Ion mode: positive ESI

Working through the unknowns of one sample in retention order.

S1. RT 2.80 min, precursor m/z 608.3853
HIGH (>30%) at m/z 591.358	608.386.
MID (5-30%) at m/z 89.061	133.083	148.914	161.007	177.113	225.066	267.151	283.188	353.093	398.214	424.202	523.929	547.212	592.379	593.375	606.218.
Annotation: Ion formula probably C26H58NO14+. A better scan would help confirm this.

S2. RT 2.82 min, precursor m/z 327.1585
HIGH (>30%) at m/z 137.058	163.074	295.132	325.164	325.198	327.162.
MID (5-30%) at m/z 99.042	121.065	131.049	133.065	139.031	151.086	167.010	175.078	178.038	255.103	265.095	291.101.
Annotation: Composition C20H23O4+; not identified further.

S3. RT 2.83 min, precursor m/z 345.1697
HIGH (>30%) at m/z 137.059 [C8H9O2+].
MID (5-30%) at m/z 111.117 [C8H15+]	123.046	127.110	128.065	131.050 [C9H7O+]	138.035	163.076 [C10H11O2+]	181.050	210.031	258.090	263.104	277.091	308.091	309.152	312.147	327.153	343.195.
Annotation: Likely formula C20H24O5 ([M+H]+, ion C20H25O5+).
Ranked candidates: 3,4-Divanillyltetrahydrofuran, COc1cc(CC2COCC2Cc2ccc(O)c(OC)c2)ccc1O as [M+H]+: 0.09 | Secoisolariciresinol, COc1cc(CC(CO)C(CO)Cc2ccc(O)c(OC)c2)ccc1O as [M+H-H2O]+: 0.06 | something else: 0.85

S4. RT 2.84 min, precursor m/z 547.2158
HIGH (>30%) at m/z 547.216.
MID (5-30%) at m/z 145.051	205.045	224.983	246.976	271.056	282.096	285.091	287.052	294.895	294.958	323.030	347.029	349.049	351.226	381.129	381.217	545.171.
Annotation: Ion formula probably C26H36NaO11+. A better scan would help confirm this.

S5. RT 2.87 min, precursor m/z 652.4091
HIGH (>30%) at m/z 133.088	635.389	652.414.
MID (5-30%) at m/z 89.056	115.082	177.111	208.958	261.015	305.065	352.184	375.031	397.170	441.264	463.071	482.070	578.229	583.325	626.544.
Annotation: Composition C28H62NO15+; not identified further. A better scan would help confirm this.

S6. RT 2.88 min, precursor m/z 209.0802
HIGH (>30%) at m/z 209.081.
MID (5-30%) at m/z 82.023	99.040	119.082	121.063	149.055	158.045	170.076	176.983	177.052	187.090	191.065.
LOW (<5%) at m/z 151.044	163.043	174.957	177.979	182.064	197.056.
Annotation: Ion formula probably C11H13O4+. A better scan would help confirm this.

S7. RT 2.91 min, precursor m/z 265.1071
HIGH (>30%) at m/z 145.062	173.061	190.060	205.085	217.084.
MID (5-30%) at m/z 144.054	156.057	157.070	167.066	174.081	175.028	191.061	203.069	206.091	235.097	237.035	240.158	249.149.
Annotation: Composition C14H17O5+; not identified further. A better scan would help confirm this.

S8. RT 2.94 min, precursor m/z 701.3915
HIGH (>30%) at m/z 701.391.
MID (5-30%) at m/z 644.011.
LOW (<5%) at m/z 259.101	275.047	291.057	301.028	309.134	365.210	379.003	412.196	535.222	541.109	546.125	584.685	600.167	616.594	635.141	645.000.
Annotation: Ion formula probably C30H62NaO16+. This ion alone may not settle the call.

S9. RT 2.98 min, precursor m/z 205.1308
HIGH (>30%) at m/z 205.131 [precursor].
MID (5-30%) at m/z 178.119 [C9H17NNaO+ (HCN lost)].
LOW (<5%) at m/z 103.038	106.984	122.023	143.993	151.068	163.112	179.122	179.140	180.982	185.006	185.079	190.061	196.140	200.855	201.055	202.067.
Annotation: Composition C10H18N2NaO+; not identified further. A better scan would help confirm this.

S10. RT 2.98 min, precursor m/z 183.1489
HIGH (>30%) at m/z 156.138 [C9H18NO+ (HCN lost)]	183.147.
MID (5-30%) at m/z 85.065 [C5H9O+ (C5H10N2 lost)]	157.142.
Annotation: Likely formula C10H18N2O ([M+H]+, ion C10H19N2O+). A better scan would help confirm this.

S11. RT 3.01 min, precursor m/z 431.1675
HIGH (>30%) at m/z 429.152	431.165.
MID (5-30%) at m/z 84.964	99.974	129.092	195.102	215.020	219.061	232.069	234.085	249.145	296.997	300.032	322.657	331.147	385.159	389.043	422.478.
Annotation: Ion formula probably C21H28NaO8+.

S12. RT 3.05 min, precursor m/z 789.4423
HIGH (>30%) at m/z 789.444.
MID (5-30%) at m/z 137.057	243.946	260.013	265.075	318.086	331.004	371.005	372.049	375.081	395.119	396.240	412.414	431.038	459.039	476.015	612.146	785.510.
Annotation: Ion formula probably C34H70NaO18+. This ion alone may not settle the call.

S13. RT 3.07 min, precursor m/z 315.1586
HIGH (>30%) at m/z 107.047	133.064 [C9H9O+].
MID (5-30%) at m/z 85.040	108.054	121.063	134.069	149.059 [C9H9O2+]	153.128	165.041	171.079 [C12H11O+]	173.130	191.107 [C12H15O2+]	191.131	207.173	209.133 [C16H17+]	267.088	276.184	280.131.
Annotation: [M+H]+ of C19H22O4; a weak lead is Platyphyllonol, O=C(CCc1ccc(O)cc1)CC(O)CCc1ccc(O)cc1 or something close to it.
Ranked candidates for C19H22O4 [M+H]+: Platyphyllonol, O=C(CCc1ccc(O)cc1)CC(O)CCc1ccc(O)cc1: 0.21 | something else: 0.79

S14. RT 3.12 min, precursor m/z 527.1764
HIGH (>30%) at m/z 181.050 [C9H9O4+].
MID (5-30%) at m/z 182.052	185.081 [C9H13O4+]	325.095	343.103 [C15H19O9+]	438.720	469.124	525.186.
LOW (<5%) at m/z 223.103	296.802	433.066	449.125.
Annotation: Likely formula C24H30O13 ([M+H]+, ion C24H31O13+). Likely class: Tannins.
Ranked candidates for C24H30O13 [M+H]+: COc1cc(C(=O)OCC2OC(Oc3cc(OC)c(OC)c(OC)c3)C(O)C(O)C2O)cc(OC)c1O: 0.31 | COc1cc(OC)c(OC2OC(COC(=O)c3cc(OC)c(O)c(OC)c3)C(O)C(O)C2O)c(OC)c1 (in silico): 0.03 | something else: 0.66

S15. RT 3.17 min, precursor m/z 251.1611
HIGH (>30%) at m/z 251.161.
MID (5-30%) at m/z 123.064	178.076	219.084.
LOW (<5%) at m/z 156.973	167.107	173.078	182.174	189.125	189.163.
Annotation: Ion formula probably C13H24NaO3+. A better scan would help confirm this.

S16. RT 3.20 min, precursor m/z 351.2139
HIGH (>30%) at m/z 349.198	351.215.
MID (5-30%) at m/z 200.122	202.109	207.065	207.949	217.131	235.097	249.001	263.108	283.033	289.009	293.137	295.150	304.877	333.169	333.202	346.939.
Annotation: Neutral losses: H2O to 333.202, C4H8 to 295.150.

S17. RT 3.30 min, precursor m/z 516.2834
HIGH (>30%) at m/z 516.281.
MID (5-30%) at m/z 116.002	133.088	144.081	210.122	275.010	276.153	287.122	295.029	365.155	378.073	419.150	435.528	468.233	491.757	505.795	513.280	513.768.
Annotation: Ion formula probably C22H46NO10S+. A better scan would help confirm this.

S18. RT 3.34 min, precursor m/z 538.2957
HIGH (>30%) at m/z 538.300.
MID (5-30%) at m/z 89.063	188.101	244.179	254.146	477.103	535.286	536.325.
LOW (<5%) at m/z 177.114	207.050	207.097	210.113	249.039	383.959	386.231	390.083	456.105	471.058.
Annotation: Ion formula probably C26H45NNaO9+. This ion alone may not settle the call.

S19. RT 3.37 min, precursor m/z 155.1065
HIGH (>30%) at m/z 95.085 [C7H11+ (C2H4O2 lost)]	109.100 [C8H13+ (CH2O2 lost)]	155.106 [precursor].
MID (5-30%) at m/z 83.048 [C5H7O+ (C4H8O lost)]	85.027	86.018	93.066	95.048 [C6H7O+ (C3H8O lost)]	96.099	99.042	99.082	111.072	113.054	119.081	133.051	137.096 [C9H13O+ (H2O lost)]	139.117	140.039.
Annotation: Likely formula C9H14O2 ([M+H]+, ion C9H15O2+). A better scan would help confirm this.
Ranked candidates for C9H14O2 [M+H]+: 5-pent-1-enyloxolan-2-one, CCCC=CC1CCC(=O)O1: 0.13 | 5-(3-methylbut-1-enyl)oxolan-2-one, CC(C)C=CC1CCC(=O)O1: 0.04 | something else: 0.83

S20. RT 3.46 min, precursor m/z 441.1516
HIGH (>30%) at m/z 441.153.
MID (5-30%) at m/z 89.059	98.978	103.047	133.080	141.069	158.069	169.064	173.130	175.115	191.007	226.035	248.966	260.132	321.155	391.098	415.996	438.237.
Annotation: Ion formula probably C22H26NaO8+. A better scan would help confirm this.

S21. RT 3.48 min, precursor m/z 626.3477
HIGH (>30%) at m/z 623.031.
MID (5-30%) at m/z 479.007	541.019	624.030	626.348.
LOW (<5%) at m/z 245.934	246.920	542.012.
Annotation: Ion formula probably C30H53NNaO11+. This ion alone may not settle the call. Some main peaks are unassigned, so the spectrum may be mixed.

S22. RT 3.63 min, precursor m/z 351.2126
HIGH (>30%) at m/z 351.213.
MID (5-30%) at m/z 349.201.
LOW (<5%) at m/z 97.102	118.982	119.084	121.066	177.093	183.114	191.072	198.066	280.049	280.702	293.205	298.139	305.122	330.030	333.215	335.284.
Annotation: Ion formula probably C18H32NaO5+. A better scan would help confirm this.

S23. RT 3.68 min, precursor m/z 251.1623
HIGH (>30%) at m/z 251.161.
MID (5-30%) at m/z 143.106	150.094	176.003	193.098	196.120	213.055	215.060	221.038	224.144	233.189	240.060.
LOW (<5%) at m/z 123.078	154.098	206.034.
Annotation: Ion formula probably C13H24NaO3+. A better scan would help confirm this.

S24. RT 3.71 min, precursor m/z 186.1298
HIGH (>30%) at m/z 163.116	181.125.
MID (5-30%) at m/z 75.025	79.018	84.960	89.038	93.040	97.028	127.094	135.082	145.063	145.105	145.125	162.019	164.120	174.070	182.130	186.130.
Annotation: No confident match or formula.

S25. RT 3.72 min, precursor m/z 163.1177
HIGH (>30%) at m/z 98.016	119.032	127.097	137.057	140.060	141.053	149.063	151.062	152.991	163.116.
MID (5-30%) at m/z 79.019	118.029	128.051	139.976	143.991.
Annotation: Neutral losses: 2 H2O to 127.097.
